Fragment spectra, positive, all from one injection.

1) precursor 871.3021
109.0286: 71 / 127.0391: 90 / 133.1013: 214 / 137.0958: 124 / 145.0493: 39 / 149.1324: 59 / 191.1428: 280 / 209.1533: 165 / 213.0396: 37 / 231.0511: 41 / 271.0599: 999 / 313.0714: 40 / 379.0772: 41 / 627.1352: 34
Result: Tentative composition C42H48N4NaO15+. This ion alone may not settle the call. Confidence 0.51. tR 5.7 min.

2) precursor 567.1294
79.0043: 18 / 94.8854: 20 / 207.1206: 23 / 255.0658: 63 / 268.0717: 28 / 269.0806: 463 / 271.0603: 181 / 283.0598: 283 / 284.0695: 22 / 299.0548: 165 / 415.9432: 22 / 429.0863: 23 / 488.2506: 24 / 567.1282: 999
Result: Tentative composition C32H23O10+. A better scan would help confirm this. Confidence 0.53. tR 6.8 min.

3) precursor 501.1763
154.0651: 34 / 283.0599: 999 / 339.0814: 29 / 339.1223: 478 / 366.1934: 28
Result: The ion is C26H29O10+. A better scan would help confirm this. Confidence 0.91. tR 6.1 min.

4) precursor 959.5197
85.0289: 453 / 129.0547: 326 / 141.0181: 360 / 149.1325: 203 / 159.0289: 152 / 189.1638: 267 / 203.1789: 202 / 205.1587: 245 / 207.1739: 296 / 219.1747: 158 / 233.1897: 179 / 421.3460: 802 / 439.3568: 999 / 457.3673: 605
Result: Tentatively soyasaponin A3, CC1OC(OC2C(OC3C(OC4CCC5(C)C(CCC6(C)C5CC=C5C7CC(C)(C)C(O)C(O)C7(C)CCC56C)C4(C)CO)OC(C(=O)O)C(O)C3O)OC(CO)C(O)C2O)C(O)C(O)C1O or a related isomer (C48H78O19, [M+H]+). Confidence 0.53. tR 5.5 min.
Possible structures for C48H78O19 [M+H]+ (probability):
CC1OC(OC2C(OC3C(OC4CCC5(C)C(CCC6(C)C5CC=C5C7CC(C)(CO)CC(O)C7(C)CCC56C)C4(C)CO)OC(C(=O)O)C(O)C3O)OC(CO)C(O)C2O)C(O)C(O)C1O: 20%
soyasaponin A3, CC1OC(OC2C(OC3C(OC4CCC5(C)C(CCC6(C)C5CC=C5C7CC(C)(C)C(O)C(O)C7(C)CCC56C)C4(C)CO)OC(C(=O)O)C(O)C3O)OC(CO)C(O)C2O)C(O)C(O)C1O: 10%
other: 70%

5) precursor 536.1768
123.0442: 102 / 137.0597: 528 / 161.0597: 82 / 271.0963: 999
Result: Likely 6'-Malonyl-3-Glu Medicarpin (NMR), COc1ccc2c(c1)OC1c3ccc(OC4OC(COC(=O)CC(=O)O)C(O)C(O)C4O)cc3OCC21 or a close isomer (C25H26O12, [M+NH4]+). Confidence 0.79. tR 6.0 min.
Possible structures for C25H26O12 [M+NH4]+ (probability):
6'-Malonyl-3-Glu Medicarpin (NMR), COc1ccc2c(c1)OC1c3ccc(OC4OC(COC(=O)CC(=O)O)C(O)C(O)C4O)cc3OCC21: 79%
COc1ccc2c(c1)OCC1c3ccc(OC4OC(COC(=O)CC(=O)O)C(O)C(O)C4O)cc3OC21 (in silico): 3%
other: 18%

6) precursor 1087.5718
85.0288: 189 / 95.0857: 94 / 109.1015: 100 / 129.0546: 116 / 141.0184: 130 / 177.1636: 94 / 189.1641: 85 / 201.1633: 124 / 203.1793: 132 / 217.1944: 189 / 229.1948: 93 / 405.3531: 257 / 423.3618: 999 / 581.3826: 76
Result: Ion C54H87O22+, likely [M+H-H2O]+ of C54H88O23; structure open. Confidence 0.88. tR 6.3 min.
Possible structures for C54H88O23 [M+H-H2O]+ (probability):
Primulic acid, CC1OC(OC2C(OC3CCC4(C)C(CCC5(C)C4CC=C4C6CC(C)(C)CCC6(CO)C(O)CC45C)C3(C)C)OC(C(=O)O)C(OC3OC(COC4OC(CO)C(O)C(O)C4O)C(O)C(O)C3O)C2O)C(O)C(O)C1O: 20%
other: 80%

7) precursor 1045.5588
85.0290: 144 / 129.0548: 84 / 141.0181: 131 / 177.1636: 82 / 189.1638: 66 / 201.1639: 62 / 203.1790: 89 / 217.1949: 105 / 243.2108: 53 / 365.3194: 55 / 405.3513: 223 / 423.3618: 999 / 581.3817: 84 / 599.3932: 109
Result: Ion C52H85O21+, likely [M+H]+ of C52H84O21; structure open. Confidence 0.90. tR 6.6 min.

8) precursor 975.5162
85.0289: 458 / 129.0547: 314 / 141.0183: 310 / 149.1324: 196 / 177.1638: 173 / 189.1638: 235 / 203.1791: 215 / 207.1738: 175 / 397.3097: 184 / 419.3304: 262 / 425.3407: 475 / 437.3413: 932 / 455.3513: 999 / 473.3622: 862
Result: Tentatively CC1OC(OC2C(OC3C(OC4CCC5(C)C(CCC6(C)C5CC=C5C7CC(C)(CO)C(O)C(O)C7(C)CCC56C)C4(C)CO)OC(C(=O)O)C(O)C3O)OC(CO)C(O)C2O)C(O)C(O)C1O or a related isomer (C48H78O20, [M+H]+). Confidence 0.52. tR 5.3 min.

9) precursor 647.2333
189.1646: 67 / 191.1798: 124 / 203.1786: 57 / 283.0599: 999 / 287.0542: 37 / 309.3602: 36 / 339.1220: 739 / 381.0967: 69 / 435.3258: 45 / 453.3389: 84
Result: Ion C32H39O14+, likely [M+H]+ of C32H38O14; structure open. Confidence 0.72. tR 5.8 min.
Possible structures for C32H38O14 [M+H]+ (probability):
3'-Prenylapigenin 7-[rhamnosyl-(1->6)-glucoside], CC(C)=CCc1cc(-c2cc(=O)c3c(O)cc(OC4OC(COC5OC(C)C(O)C(O)C5O)C(O)C(O)C4O)cc3o2)ccc1O: 42%
other: 58%

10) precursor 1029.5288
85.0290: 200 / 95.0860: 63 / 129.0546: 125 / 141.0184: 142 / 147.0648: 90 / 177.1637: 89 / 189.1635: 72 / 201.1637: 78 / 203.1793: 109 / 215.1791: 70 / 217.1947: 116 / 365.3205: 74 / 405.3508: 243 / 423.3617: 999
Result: Likely Pisumsaponin I, CC1OC(OC2C(OC3C(OC4CCC5(C)C(CCC6(C)C5CC=C5C7CC(C)(C)CC(OC(=O)CC(=O)O)C7(C)CCC56C)C4(C)CO)OC(C(=O)O)C(O)C3O)OC(CO)C(O)C2O)C(O)C(O)C1O or a close isomer (C51H80O21, [M+H]+). Class: Prenol lipids. Confidence 0.83. tR 6.4 min.
Possible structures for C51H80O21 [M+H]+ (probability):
Pisumsaponin I, CC1OC(OC2C(OC3C(OC4CCC5(C)C(CCC6(C)C5CC=C5C7CC(C)(C)CC(OC(=O)CC(=O)O)C7(C)CCC56C)C4(C)CO)OC(C(=O)O)C(O)C3O)OC(CO)C(O)C2O)C(O)C(O)C1O: 8%
3-(4'O-Malonyl)Rha(1-2)Gal(1-2)GluA-Soyasaponenol B( NMR), CC1OC(OC2C(OC3C(OC4CCC5(C)C(CCC6(C)C5CC=C5C7CC(C)(C)CC(O)C7(C)CCC56C)C4(C)CO)OC(C(=O)O)C(O)C3O)OC(CO)C(O)C2O)C(O)C(O)C1OC(=O)CC(=O)O: 6%
other: 86%

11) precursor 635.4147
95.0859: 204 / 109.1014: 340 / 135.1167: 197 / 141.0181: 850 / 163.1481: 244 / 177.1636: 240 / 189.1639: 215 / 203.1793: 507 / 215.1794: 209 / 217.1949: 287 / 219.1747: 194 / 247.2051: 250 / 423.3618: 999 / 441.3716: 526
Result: Ion C36H59O9+, likely [M+H]+ of C36H58O9; structure open. Confidence 0.87. tR 6.6 min.
Possible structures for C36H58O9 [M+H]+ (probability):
soyasapogenol B 3-O-beta-glucuronide, CC1(C)CC(O)C2(C)CCC3(C)C(=CCC4C5(C)CCC(OC6OC(C(=O)O)C(O)C(O)C6O)C(C)(CO)C5CCC43C)C2C1: 17%
other: 83%

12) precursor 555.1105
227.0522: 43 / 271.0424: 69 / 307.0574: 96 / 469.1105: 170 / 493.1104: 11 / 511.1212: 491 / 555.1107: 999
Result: Likely Maackiain-3-O-glucosyl-6''-O-malonate, O=C(O)CC(=O)OCC1OC(Oc2ccc3c(c2)OCC2c4cc5c(cc4OC32)OCO5)C(O)C(O)C1O or a close isomer (C25H24O13, [M+Na]+). Class: Isoflavonoids. Confidence 0.81. tR 5.8 min.
Possible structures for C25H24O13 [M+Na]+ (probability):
Maackiain-3-O-glucosyl-6''-O-malonate, O=C(O)CC(=O)OCC1OC(Oc2ccc3c(c2)OCC2c4cc5c(cc4OC32)OCO5)C(O)C(O)C1O: 25%
COc1ccc(-c2cc(=O)c3c(O)cc(OC4OC(COC(=O)CC(=O)O)C(O)C(O)C4O)cc3o2)cc1: 15%
Biochanin A 7-(6-malonylglucoside), COc1ccc(-c2coc3cc(OC4OC(COC(=O)CC(=O)O)C(O)C(O)C4O)cc(O)c3c2=O)cc1: 13%
other: 47%

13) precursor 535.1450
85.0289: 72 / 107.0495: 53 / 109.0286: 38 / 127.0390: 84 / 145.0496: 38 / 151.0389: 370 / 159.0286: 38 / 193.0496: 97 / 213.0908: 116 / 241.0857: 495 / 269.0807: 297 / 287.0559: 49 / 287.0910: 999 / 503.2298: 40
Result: Ion C25H27O13+, likely [M+H]+ of C25H26O13; structure open. Confidence 0.74. tR 5.3 min.

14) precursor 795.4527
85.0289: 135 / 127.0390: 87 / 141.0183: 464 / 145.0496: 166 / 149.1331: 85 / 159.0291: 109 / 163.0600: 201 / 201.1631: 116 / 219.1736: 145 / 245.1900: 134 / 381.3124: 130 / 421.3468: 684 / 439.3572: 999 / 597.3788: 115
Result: Ion C42H67O14+, likely [M+H]+ of C42H66O14; structure open. Confidence 0.84. tR 7.0 min.
Possible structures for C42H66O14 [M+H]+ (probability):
CC1(C)CC(=O)C2(C)CCC3(C)C(=CCC4C5(C)CCC(OC6OC(C(=O)O)C(O)C(O)C6OC6OC(CO)C(O)C(O)C6O)C(C)(CO)C5CCC43C)C2C1: 11%
other: 89%

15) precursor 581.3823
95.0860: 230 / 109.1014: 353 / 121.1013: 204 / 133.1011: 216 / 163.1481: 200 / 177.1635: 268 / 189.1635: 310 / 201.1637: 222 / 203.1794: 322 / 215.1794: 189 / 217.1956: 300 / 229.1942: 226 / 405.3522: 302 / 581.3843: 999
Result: Tentative composition C36H53O6+. Confidence 0.78. tR 6.7 min.

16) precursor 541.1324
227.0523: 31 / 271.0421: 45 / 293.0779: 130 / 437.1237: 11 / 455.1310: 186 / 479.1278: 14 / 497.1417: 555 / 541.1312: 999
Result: Likely 6'-Malonyl-3-Glu Medicarpin (NMR), COc1ccc2c(c1)OC1c3ccc(OC4OC(COC(=O)CC(=O)O)C(O)C(O)C4O)cc3OCC21 or a close isomer (C25H26O12, [M+Na]+). Class: Isoflavonoids. Confidence 0.78. tR 6.0 min.
Possible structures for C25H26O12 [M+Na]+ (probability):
6'-Malonyl-3-Glu Medicarpin (NMR), COc1ccc2c(c1)OC1c3ccc(OC4OC(COC(=O)CC(=O)O)C(O)C(O)C4O)cc3OCC21: 47%
COc1ccc2c(c1)OCC1c3ccc(OC4OC(COC(=O)CC(=O)O)C(O)C(O)C4O)cc3OC21 (in silico): 4%
other: 49%

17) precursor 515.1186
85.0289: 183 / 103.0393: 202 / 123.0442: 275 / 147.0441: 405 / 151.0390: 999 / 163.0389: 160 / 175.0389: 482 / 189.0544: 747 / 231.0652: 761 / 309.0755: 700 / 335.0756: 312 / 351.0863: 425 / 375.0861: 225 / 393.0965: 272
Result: Ion C25H23O12+, likely [M+H]+ of C25H22O12; structure open. Confidence 0.85. tR 5.8 min.
Possible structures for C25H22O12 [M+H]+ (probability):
O=C(O)CC(=O)OCC1OC2c3cc4c(cc3OC2C(O)C1O)OCC1c2cc3c(cc2OC41)OCO3 (in silico): 15%
other: 85%

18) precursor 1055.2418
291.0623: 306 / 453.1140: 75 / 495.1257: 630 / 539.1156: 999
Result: The ion is C50H48NaO24+. Much of the strong signal is not assigned to this ion. tR 5.6 min.

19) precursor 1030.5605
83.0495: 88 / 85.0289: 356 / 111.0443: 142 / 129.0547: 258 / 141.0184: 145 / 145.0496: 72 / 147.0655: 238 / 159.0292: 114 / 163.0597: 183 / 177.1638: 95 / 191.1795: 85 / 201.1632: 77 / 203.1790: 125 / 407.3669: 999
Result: Ion C51H84NO20+, likely [M+NH4]+ of C51H80O20; structure open. Confidence 0.79. tR 6.5 min.

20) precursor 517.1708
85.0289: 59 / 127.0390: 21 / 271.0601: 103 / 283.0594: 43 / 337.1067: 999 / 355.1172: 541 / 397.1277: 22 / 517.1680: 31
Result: Tentative composition C26H29O11+. Confidence 0.86. tR 5.5 min.

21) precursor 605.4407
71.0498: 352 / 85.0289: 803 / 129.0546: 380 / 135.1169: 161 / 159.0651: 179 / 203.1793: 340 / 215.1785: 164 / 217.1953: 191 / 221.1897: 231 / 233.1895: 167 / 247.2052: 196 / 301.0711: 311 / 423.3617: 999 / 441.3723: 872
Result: Ion C36H61O7+, likely [M+H]+ of C36H60O7; structure open. Confidence 0.70. tR 6.6 min.

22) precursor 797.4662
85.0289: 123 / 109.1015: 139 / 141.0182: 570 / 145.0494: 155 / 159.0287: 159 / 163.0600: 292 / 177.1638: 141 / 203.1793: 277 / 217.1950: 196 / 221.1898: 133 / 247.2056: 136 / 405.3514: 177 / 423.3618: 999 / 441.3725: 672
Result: Tentatively Soyasaponin III, CC1(C)CC(O)C2(C)CCC3(C)C(=CCC4C5(C)CCC(OC6OC(C(=O)O)C(O)C(O)C6OC6OC(CO)C(O)C(O)C6O)C(C)(CO)C5CCC43C)C2C1 or a related isomer (C42H68O14, [M+H]+). Confidence 0.52. tR 6.7 min.
Possible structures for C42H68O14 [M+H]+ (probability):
Soyasaponin III, CC1(C)CC(O)C2(C)CCC3(C)C(=CCC4C5(C)CCC(OC6OC(C(=O)O)C(O)C(O)C6OC6OC(CO)C(O)C(O)C6O)C(C)(CO)C5CCC43C)C2C1: 29%
other: 71%

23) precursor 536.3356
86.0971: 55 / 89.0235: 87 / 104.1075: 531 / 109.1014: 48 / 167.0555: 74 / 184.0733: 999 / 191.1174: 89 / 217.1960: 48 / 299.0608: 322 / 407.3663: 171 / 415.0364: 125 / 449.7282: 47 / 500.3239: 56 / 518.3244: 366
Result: Tentatively the lipid LPC 18:2;O (C26H50NO8P, [M+H]+). Confidence 0.88. tR 6.8 min.

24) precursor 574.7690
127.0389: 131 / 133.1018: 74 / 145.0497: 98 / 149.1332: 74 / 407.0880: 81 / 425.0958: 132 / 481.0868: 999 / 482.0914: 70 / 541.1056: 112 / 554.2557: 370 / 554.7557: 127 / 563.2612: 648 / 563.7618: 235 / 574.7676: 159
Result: Fragments with one fitting formula: 145.0497 C6H9O4+, 127.0389 C6H7O3+. tR 7.1 min.

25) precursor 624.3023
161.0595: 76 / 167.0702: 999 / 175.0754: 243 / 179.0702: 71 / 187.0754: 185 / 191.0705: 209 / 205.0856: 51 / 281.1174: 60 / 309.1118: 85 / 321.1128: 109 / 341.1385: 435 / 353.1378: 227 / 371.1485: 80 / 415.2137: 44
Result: Ion C31H46NO12+, likely [M+NH4]+ of C31H42O12; structure open. Confidence 0.89. tR 6.6 min.
Possible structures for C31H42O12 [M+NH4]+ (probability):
CCCCOCC=Cc1cc(OC)c2c(c1)C(COC1OC(CO)C(O)C(O)C1O)C(c1cc(OC)c(O)c(OC)c1)O2 (in silico): 12%
CCCCOCC=Cc1cc(OC)c2c(c1)C(CO)C(c1cc(OC)c(OC3OC(CO)C(O)C(O)C3O)c(OC)c1)O2 (in silico): 5%
other: 83%

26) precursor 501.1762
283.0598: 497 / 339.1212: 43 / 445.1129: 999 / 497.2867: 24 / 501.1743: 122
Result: Tentative composition C26H29O10+. A better scan would help confirm this. Confidence 0.77. tR 6.6 min.

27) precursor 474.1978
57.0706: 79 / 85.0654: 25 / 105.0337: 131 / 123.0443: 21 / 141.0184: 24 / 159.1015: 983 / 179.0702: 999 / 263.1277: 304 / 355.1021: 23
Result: Tentative composition C21H32NO11+. A better scan would help confirm this. Confidence 0.79. tR 6.0 min.

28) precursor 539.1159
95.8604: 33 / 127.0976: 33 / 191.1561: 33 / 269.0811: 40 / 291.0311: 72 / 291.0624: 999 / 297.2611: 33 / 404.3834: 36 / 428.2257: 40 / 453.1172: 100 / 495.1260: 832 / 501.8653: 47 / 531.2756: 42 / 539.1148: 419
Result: Tentatively 6'-Malonyl Ononin, COc1ccc(-c2coc3cc(OC4OC(COC(=O)CC(=O)O)C(O)C(O)C4O)ccc3c2=O)cc1 or a related isomer (C25H24O12, [M+Na]+). Class: Isoflavonoids. Confidence 0.62. tR 5.6 min.
Possible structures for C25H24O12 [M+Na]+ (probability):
6'-Malonyl Ononin, COc1ccc(-c2coc3cc(OC4OC(COC(=O)CC(=O)O)C(O)C(O)C4O)ccc3c2=O)cc1: 62%
other: 38%

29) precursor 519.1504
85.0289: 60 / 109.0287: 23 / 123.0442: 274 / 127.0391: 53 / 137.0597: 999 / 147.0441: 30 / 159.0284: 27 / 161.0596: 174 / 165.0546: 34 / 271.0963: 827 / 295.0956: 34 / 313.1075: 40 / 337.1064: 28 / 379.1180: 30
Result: Tentatively 6'-Malonyl-3-Glu Medicarpin (NMR), COc1ccc2c(c1)OC1c3ccc(OC4OC(COC(=O)CC(=O)O)C(O)C(O)C4O)cc3OCC21 or a related isomer (C25H26O12, [M+H]+). Class: Isoflavonoids. Confidence 0.61. tR 6.0 min.
Possible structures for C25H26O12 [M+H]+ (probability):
6'-Malonyl-3-Glu Medicarpin (NMR), COc1ccc2c(c1)OC1c3ccc(OC4OC(COC(=O)CC(=O)O)C(O)C(O)C4O)cc3OCC21: 61%
COc1ccc2c(c1)OCC1c3ccc(OC4OC(COC(=O)CC(=O)O)C(O)C(O)C4O)cc3OC21 (in silico): 6%
other: 33%

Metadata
Sample origin: Baptisia tinctoria
Mass spectrometer: Orbitrap Fusion
Sample: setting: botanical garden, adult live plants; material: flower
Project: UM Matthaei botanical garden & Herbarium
Keywords: Plant peptides
Repository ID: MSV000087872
